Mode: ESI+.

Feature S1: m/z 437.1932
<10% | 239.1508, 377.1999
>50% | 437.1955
Ion formula probably C24H30NaO6+. This scan alone may not settle the call. It comes off at 11.3 min.

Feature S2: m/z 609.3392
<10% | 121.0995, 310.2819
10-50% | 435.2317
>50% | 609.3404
Ion formula probably C34H50NaO8+. This scan alone may not settle the call. It comes off at 11.3 min.

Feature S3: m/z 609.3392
<10% | 217.1215 [C14H17O2+]
10-50% | 59.0471, 85.0639 [C5H9O+], 85.1003 [C6H13+], 191.1425 [C13H19O+], 355.0712, 496.3978, 528.5274
>50% | 609.3397 [C34H50NaO8+ (precursor)]
Ion formula probably C34H50NaO8+. This scan alone may not settle the call. Confidence 0.71. It comes off at 11.3 min.

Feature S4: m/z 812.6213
<10% | 139.1472 [C10H19+], 632.6611, 794.6128 [C44H85NNaO9+ (loss of H2O)]
>50% | 812.6216 [C44H87NNaO10+ (precursor)]
Likely formula C44H87NO10 ([M+Na]+, ion C44H87NNaO10+). This scan alone may not settle the call. Confidence 0.77. It comes off at 11.3 min.

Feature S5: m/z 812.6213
<10% | 109.1001, 291.1927 [C16H28NaO3+], 766.6505, 771.6674, 798.5541
10-50% | 277.1430 [C16H21O4+]
>50% | 812.6180 [C44H87NNaO10+ (precursor)]
Likely formula C44H87NO10 ([M+Na]+, ion C44H87NNaO10+). This scan alone may not settle the call. Confidence 0.77. It comes off at 11.3 min.

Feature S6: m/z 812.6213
<10% | 633.5530, 639.4708
10-50% | 83.0499 [C5H7O+], 104.1075 [C5H14NO+], 503.3371, 545.3987, 634.5598 [C36H76NO7+ (loss of C8H11NaO3)], 650.5644
>50% | 57.0335 [C3H5O+], 69.0682, 89.0601, 812.6237 [C44H87NNaO10+ (precursor)]
A weak lead: HexCer 38:0;O4, C44H87NO10, [M+Na]+. This scan alone may not settle the call. Confidence 0.61. It comes off at 11.3 min.

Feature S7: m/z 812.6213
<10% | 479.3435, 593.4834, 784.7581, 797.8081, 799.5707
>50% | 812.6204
Ion formula probably C44H87NNaO10+. This scan alone may not settle the call. It comes off at 11.4 min.

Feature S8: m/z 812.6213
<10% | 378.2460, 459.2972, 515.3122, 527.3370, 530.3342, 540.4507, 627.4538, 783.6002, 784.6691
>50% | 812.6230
Ion formula probably C44H87NNaO10+. This scan alone may not settle the call. It comes off at 11.4 min.

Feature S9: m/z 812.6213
<10% | 60.0440 [C2H6NO+], 185.0829 [C12H11NO+•], 185.1156 [C8H18NaO3+], 488.3177 [C23H47NNaO8+], 652.5607
10-50% | 86.0962 [C5H12N+], 97.0631 [C4H10NaO+], 406.2946
>50% | 812.6224 [C44H87NNaO10+ (precursor)]
Ion formula probably C44H87NNaO10+. This scan alone may not settle the call. Confidence 0.72. It comes off at 11.4 min.

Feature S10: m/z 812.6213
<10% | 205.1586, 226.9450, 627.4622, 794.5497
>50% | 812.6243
Ion formula probably C44H87NNaO10+. This scan alone may not settle the call. It comes off at 11.4 min.

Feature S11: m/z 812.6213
<10% | 124.9988, 153.1274 [C10H17O+], 647.4211, 794.6113 [C44H85NNaO9+ (loss of H2O)]
10-50% | 85.1003 [C6H13+], 105.0694 [C8H9+], 166.0736, 474.3053, 650.5684 [C38H77NNaO5+ (loss of C6H10O5)]
>50% | 812.6265 [C44H87NNaO10+ (precursor)]
A weak lead: HexCer 38:0;O4, C44H87NO10, [M+Na]+. Confidence 0.57. It comes off at 11.4 min.

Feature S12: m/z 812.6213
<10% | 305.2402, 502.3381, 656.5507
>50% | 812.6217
Ion formula probably C44H87NNaO10+. This scan alone may not settle the call. It comes off at 11.4 min.

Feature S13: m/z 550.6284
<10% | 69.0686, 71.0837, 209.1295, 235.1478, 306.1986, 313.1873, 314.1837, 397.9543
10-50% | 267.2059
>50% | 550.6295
Ion formula probably C38H80N+. It comes off at 11.4 min.

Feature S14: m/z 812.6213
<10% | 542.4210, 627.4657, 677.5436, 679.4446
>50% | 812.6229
Ion formula probably C44H87NNaO10+. This scan alone may not settle the call. It comes off at 11.4 min.

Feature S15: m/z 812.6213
<10% | 650.5717
10-50% | 404.3448 [C30H44+•], 474.3004, 502.3383 [C26H48NO8+], 633.5530
>50% | 812.6219 [C44H87NNaO10+ (precursor)]
Ion formula probably C44H87NNaO10+. This scan alone may not settle the call. Confidence 0.77. It comes off at 11.4 min.

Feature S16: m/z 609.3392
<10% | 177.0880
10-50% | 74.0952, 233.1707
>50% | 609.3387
Ion formula probably C34H50NaO8+. This scan alone may not settle the call. It comes off at 11.4 min.

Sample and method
Source: Tunicata
MS platform: 6545 Q-TOF LC/MS
Preparation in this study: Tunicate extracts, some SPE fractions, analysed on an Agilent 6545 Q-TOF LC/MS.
Material: tunicate
Method: Agilent 6545 Q-TOF LC/MS
Study: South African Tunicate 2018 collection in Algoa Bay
